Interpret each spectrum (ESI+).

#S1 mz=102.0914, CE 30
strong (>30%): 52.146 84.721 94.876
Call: Ion formula probably C5H12NO+. Another ion of the same compound would help confirm this. Much of the strong signal is not assigned to this ion. The spectrum may be mixed. It comes off at 153 s.

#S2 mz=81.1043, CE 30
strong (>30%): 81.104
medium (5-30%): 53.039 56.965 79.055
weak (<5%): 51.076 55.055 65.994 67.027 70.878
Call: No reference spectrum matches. No confident formula. The spectrum may be mixed. It comes off at 151 s.

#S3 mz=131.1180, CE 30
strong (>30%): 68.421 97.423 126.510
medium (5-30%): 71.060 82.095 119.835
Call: Ion formula probably C6H15N2O+. May be an in-source fragment. Much of the strong signal is not assigned to this ion. The spectrum may be mixed. It comes off at 140 s.

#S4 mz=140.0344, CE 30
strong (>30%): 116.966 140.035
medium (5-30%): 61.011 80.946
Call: Ion formula probably C6H6NO3+. May be an in-source fragment. The spectrum may be mixed. It comes off at 147 s.

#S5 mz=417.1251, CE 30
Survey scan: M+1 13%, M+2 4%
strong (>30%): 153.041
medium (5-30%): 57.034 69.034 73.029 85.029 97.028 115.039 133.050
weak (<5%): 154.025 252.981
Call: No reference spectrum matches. Ranked ion formulas (unconfirmed): C15H21N4O10+ 0.72. The first would be C15H20N4O10 as [M+H]+. If C15H21N4O10+: fragment formulas: 153.041 C5H5N4O2+, 133.050 C5H9O4+, 115.039 C5H7O3+, 97.028 C5H5O2+, 85.029 C4H5O2+, 73.029 C3H5O2+, 69.034 C4H5O+, 57.034 C3H5O+. It comes off at 139 s.

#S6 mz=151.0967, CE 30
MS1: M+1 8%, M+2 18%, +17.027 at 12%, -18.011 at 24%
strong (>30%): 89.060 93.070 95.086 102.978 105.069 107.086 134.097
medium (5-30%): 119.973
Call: Likely formula C6H14O4 ([M+H]+, ion C6H15O4+). Much of the strong signal is not assigned to this ion. It comes off at 146 s.

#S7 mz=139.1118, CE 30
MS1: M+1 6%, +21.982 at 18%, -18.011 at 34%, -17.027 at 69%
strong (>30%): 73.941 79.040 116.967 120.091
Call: Ion formula probably C9H15O+. Much of the strong signal is not assigned to this ion. It comes off at 165 s.

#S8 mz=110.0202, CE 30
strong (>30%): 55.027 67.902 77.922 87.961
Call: Reads as inorganic or metal-containing ion. Estimated probability 0.65. It comes off at 133 s.

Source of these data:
Mass spectrometer: Thermo Scientific Q Exactive Plus
